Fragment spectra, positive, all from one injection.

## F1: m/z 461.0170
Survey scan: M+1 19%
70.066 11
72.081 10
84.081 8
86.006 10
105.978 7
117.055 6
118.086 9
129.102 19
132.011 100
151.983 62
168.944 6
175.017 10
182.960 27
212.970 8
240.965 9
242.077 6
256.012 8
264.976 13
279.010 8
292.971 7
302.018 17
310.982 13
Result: Low-mass fragments fit 118.086 C5H12NO2+, 117.055 C5H9O3+, 84.081 C5H10N+, 72.081 C4H10N+, 70.066 C4H8N+. Retention 11.0 min. CE 30.

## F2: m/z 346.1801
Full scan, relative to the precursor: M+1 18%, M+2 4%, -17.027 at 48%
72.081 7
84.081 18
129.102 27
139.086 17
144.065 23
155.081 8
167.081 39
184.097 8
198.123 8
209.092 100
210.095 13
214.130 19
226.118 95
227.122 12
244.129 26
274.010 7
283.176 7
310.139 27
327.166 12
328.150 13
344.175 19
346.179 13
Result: C14H25N4O6+; most likely C14H24N4O6 as [M+H]+. No structure assigned. The selected precursor is its M+1 isotope peak. Estimated probability 0.77. Retention 11.0 min. CE 30.

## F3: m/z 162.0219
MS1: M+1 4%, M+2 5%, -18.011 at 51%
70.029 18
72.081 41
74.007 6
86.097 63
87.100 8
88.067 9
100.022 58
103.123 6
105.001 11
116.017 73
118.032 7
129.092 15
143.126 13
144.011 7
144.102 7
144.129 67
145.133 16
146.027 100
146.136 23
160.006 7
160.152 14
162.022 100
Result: Tentative composition C5H8NO3S+. The call may need more than this one scan. Retention 10.8 min. CE 30.

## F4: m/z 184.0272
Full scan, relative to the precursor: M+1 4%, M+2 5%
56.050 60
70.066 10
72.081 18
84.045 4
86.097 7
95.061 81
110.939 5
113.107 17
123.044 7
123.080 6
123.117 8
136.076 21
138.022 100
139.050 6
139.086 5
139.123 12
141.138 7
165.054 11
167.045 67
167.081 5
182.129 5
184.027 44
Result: C4H10NO5S+; most likely C4H9NO5S as [M+H]+. No structure assigned. Retention 10.8 min. CE 30.

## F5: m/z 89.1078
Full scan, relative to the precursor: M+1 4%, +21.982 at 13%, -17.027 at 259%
61.011 5
70.066 3
72.081 100 C4H10N+
73.085 5
Result: C4H13N2+; most likely C4H12N2 as [M+H]+. No structure assigned. Likely class: Organonitrogen compounds. Estimated probability 0.81. Retention 10.8 min. CE 30.
Chance of each structure for C4H12N2 [M+H]+: 0.08 Putrescine, NCCCCN | 0.05 1,1-Dimethylethylenediamine, CN(C)CCN | 0.03 N-Ethylethylenediamine, CCNCCN | 0.84 none of these

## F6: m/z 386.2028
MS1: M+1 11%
70.066 18 C4H8N+
72.082 10 C4H10N+
74.097 8 C4H12N+
84.045 8 C4H6NO+
84.081 27 C5H10N+
102.055 9 C4H8NO2+
105.070 21 C8H9+
116.071 11 C5H10NO2+
118.086 13 C5H12NO2+
129.102 100 C6H13N2O+
130.050 13 C5H8NO3+
147.076 26 C5H11N2O3+
195.113 8 C10H15N2O2+
213.087 9 C9H13N2O4+
222.123 20 C11H16N3O2+
223.107 21 C11H15N2O3+
240.134 64 C11H18N3O3+
241.137 8
272.171 8 C11H22N5O3+
351.166 11 C16H23N4O5+
369.173 10
386.202 31 C16H28N5O6+ precursor
Result: C16H28N5O6+; most likely C16H27N5O6 as [M+H]+. No structure assigned. Likely class: Polypeptides. Estimated probability 0.76. Retention 10.8 min. CE 30.
Chance of each structure: 0.19 NCCCCC(NC(=O)C1CCC(=O)N1)C(=O)NC(CCC(N)=O)C(=O)O as [M+H]+ (in silico) | 0.04 Glu-Lys-Gln, NCCCCC(NC(=O)C(N)CCC(=O)O)C(=O)NC(CCC(N)=O)C(=O)O as [M+H-H2O]+ | 0.77 none of these

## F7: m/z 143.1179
55.055 5 C4H7+
70.066 6 C4H8N+
72.081 19 C4H10N+
73.029 9
84.045 7 C4H6NO+
84.081 9 C5H10N+
85.065 9 C5H9O+
98.006 4
98.060 17 C5H8NO+
98.097 11 C6H12N+
99.014 4
100.022 4
100.076 9 C5H10NO+
100.112 24 C6H14N+
101.060 8
121.966 23
123.055 17
126.001 6
126.091 100 C7H12NO+
127.095 8
141.066 6
143.118 15 C7H15N2O+ precursor
Result: C7H15N2O+; most likely C7H14N2O as [M+H]+. No structure assigned. Estimated probability 0.84. The spectrum may be mixed. Retention 10.8 min. CE 30.

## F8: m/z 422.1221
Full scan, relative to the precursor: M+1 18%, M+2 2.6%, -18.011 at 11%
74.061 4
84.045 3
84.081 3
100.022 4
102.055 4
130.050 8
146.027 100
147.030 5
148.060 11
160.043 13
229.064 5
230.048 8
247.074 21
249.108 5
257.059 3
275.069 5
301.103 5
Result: Tentative formulas, best first: C15H24N3O9S+ (score 0.54, explains 96%). Top candidate: [M+H]+ of C15H23N3O9S. If C15H24N3O9S+: fragment formulas: 301.103 C12H17N2O7+, 275.069 C10H15N2O5S+, 249.108 C9H17N2O6+, 247.074 C9H15N2O4S+, 230.048 C9H12NO4S+, 229.064 C9H13N2O3S+, 160.043 C6H10NO2S+, 148.060 C5H10NO4+, 146.027 C5H8NO2S+, 130.050 C5H8NO3+, 102.055 C4H8NO2+, 100.022 C4H6NS+, 74.061 C3H8NO+. Retention 11.0 min. CE 30.

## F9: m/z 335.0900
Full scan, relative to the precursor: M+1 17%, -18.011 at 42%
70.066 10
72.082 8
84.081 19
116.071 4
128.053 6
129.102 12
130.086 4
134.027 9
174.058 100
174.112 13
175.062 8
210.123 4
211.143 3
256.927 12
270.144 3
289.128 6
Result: Tentative formulas, best first: C12H19N2O7S+ (score 0.22, explains 78%). Low-mass fragments fit 84.081 C5H10N+, 72.082 C4H10N+, 70.066 C4H8N+. Often a marker: 84.081 (lysine or pipecolate immonium); isomers are possible. Retention 10.8 min. CE 30.

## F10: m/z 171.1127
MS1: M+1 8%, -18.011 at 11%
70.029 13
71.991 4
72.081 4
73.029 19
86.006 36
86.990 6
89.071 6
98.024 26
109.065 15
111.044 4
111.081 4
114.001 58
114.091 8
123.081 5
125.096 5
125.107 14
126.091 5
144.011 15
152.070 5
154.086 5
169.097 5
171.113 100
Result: C8H15N2O2+; most likely C8H14N2O2 as [M+H]+. No structure assigned. Retention 10.8 min. CE 30.

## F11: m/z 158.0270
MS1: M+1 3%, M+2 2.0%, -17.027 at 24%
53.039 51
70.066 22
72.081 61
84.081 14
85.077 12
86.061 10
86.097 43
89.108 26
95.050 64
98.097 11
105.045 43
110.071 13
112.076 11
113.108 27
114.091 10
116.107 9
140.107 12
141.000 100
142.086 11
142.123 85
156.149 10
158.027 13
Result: [M+H]+ of C6H7NO2S; best candidate, uncertain: Benzenesulfonamide, NS(=O)(=O)c1ccccc1. Some main peaks are unassigned, so the spectrum may be mixed. Retention 11.0 min. CE 30.

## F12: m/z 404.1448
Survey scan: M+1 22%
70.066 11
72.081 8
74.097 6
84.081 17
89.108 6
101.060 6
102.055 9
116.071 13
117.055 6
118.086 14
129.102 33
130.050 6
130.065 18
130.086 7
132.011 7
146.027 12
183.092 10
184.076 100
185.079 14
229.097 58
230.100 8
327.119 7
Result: Tentative formulas, best first: C19H22N3O7+ (score 0.73, explains 92%). Top candidate: [M+H]+ of C19H21N3O7. If C19H22N3O7+: fragment formulas: 327.119 C14H19N2O7+, 229.097 C13H13N2O2+, 184.076 C12H10NO+, 183.092 C12H11N2+, 130.086 C6H12NO2+, 130.065 C9H8N+, 130.050 C5H8NO3+, 129.102 C6H13N2O+, 118.086 C5H12NO2+, 117.055 C5H9O3+, 116.071 C5H10NO2+, 102.055 C4H8NO2+, 101.060 C5H9O2+, 89.108 C4H13N2+, 84.081 C5H10N+, 74.097 C4H12N+, 72.081 C4H10N+, 70.066 C4H8N+. Retention 10.9 min. CE 30.

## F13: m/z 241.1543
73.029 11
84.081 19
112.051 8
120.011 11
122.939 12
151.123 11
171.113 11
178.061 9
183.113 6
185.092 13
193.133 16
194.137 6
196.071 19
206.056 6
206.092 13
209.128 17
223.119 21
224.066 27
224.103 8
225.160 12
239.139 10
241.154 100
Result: Tentative composition C12H21N2O3+. The spectrum may be mixed. Retention 10.9 min. CE 30.

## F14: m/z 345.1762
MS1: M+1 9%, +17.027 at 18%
70.066 18 C4H8N+
84.081 46 C5H10N+
110.071 20 C5H8N3+
129.102 65 C6H13N2O+
130.086 18 C6H12NO2+
144.065 24 C6H10NO3+
155.081 21 C7H11N2O2+
156.077 49 C6H10N3O2+
167.081 42 C8H11N2O2+
195.042 15
195.076 16 C9H11N2O3+
199.071 26 C8H11N2O4+
209.092 100 C10H13N2O3+
214.129 43
226.118 90 C10H16N3O3+
244.129 24 C10H18N3O4+
284.124 22 C12H18N3O5+
301.010 18
310.139 25 C14H20N3O5+
327.166 16 C14H23N4O5+
343.172 60
345.176 80 C14H25N4O6+ precursor
Result: C14H25N4O6+; most likely C14H24N4O6 as [M+H]+. No structure assigned. Estimated probability 0.82. Retention 10.8 min. CE 30.

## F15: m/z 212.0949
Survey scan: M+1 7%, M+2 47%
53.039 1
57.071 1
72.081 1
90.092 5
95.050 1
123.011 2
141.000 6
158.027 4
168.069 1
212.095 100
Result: Tentative composition C7H18NO4S+. Retention 10.9 min. CE 30.

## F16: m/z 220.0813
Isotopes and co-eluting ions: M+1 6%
55.055 12 C4H7+
57.071 30 C4H9+
60.056 25
70.066 37 C4H8N+
72.081 31 C4H10N+
76.040 21 C2H6NO2+
84.045 12 C4H6NO+
84.081 37 C5H10N+
101.060 73 C5H9O2+
112.076 48 C6H10NO+
120.012 21
129.996 13
130.086 54 C6H12NO2+
132.011 66
140.070 11 C7H10NO2+
141.000 12
146.027 11
175.983 15
176.091 100 C7H14NO4+
178.017 44
184.060 42 C8H10NO4+
201.984 14
Result: Tentative composition C8H14NO6+. Estimated probability 0.87. Retention 10.8 min. CE 30.
Chance of each structure for C8H13NO6 [M+H]+: 0.18 CC(=O)NC1C(=O)OC(CO)C(O)C1O | 0.82 none of these

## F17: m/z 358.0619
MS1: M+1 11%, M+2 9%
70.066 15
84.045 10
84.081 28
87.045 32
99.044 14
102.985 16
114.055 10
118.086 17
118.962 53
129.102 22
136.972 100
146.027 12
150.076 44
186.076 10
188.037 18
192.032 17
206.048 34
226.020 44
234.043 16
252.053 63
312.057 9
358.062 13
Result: Tentative formulas, best first: C11H20NO8S2+ (score 0.55, explains 95%). Top candidate: [M+H]+ of C11H19NO8S2. If C11H20NO8S2+: assigned ions: 312.057 C10H18NO6S2+, 252.053 C8H14NO6S+, 234.043 C8H12NO5S+, 226.020 C6H12NO4S2+, 206.048 C7H12NO4S+, 192.032 C6H10NO4S+, 188.037 C7H10NO3S+, 186.076 C8H12NO4+, 150.076 C5H12NO4+, 146.027 C5H8NO2S+, 118.962 C3H3OS2+, 118.086 C5H12NO2+, 114.055 C5H8NO2+, 102.985 C3H3O2S+, 99.044 C5H7O2+, 87.045 C4H7O2+, 84.081 C5H10N+, 84.045 C4H6NO+, 70.066 C4H8N+. Neutral losses: C5H8O4 to 226.020. Retention 10.9 min. CE 30.

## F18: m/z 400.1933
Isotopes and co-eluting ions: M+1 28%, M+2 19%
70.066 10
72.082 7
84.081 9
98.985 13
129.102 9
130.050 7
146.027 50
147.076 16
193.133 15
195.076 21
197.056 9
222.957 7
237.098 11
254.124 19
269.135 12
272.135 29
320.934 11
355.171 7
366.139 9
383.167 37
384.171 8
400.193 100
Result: Neutral losses: NH3 to 383.167, CH3NO to 355.171. Low-mass fragments fit 147.076 C5H11N2O3+, 130.050 C5H8NO3+, 84.081 C5H10N+, 72.082 C4H10N+, 70.066 C4H8N+. Often a marker: 84.081 (lysine or pipecolate immonium), 70.066 (proline immonium); isomers are possible. Retention 11.0 min. CE 30.

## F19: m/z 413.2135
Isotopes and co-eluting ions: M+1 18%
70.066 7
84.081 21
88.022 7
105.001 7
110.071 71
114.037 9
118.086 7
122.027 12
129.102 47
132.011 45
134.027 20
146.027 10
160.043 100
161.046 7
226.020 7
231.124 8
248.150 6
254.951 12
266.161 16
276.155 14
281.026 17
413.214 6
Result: Composition C17H29N6O6+; not identified further. This scan alone may not settle the call. Some main peaks are unassigned, so the spectrum may be mixed. Retention 10.9 min. CE 30.

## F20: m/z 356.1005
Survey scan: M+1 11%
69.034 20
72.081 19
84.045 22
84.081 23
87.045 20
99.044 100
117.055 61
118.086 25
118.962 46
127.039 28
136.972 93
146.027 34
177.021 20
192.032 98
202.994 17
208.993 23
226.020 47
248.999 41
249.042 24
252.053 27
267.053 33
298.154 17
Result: Tentative formulas, best first: C12H22NO9S+ (score 0.66, explains 89%). If C12H22NO9S+: assigned ions: 267.053 C9H15O7S+, 252.053 C8H14NO6S+, 249.042 C9H13O6S+, 226.020 C5H8NO9+, 208.993 C5H5O9+, 192.032 C6H10NO4S+, 146.027 C5H8NO2S+, 136.972 C2HO7+, 127.039 C6H7O3+, 118.086 C5H12NO2+, 117.055 C5H9O3+, 99.044 C5H7O2+, 87.045 C4H7O2+, 84.081 C5H10N+, 84.045 C4H6NO+, 72.081 C4H10N+, 69.034 C4H5O+. Retention 10.8 min. CE 30.

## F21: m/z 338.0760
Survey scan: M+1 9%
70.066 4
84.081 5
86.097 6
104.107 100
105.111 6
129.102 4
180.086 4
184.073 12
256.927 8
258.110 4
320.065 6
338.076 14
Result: Tentative formulas, best first: C10H17N3O8P+ (score 0.19, explains 83%). Low-mass fragments fit 104.107 C5H14NO+, 86.097 C5H12N+, 84.081 C5H10N+. Often a marker: 104.107 (choline); isomers are possible. Retention 10.8 min. CE 30.

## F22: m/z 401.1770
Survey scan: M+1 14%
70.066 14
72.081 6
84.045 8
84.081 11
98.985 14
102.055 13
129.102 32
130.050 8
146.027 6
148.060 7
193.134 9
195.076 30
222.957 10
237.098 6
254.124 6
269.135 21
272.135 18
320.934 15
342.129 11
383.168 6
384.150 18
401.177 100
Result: Neutral losses: NH3 to 384.150, H2O to 383.168, C5H7NO3 to 272.135, C5H8O4 to 269.135. Low-mass fragments fit 130.050 C5H8NO3+, 102.055 C4H8NO2+, 84.081 C5H10N+, 84.045 C4H6NO+, 72.081 C4H10N+, 70.066 C4H8N+. Often a marker: 84.081 (lysine or pipecolate immonium), 84.045 (glutamate or glutamine fragment), 70.066 (proline immonium); isomers are possible. Retention 10.8 min. CE 30.

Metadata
Organism or sample type: Mus musculus gut microbiota
Acquired on: Thermo Q Exactive Orbitrap
Time: 24 h
Method: HILIC positive mode
Material: culture medium of fecal microbiota
Treatment: 13C-cellulose
Dose: 4 g/L
Sample metadata: matrix: Media
Study: Analysis of metabolites in gut microbioal culture media and microbial cells
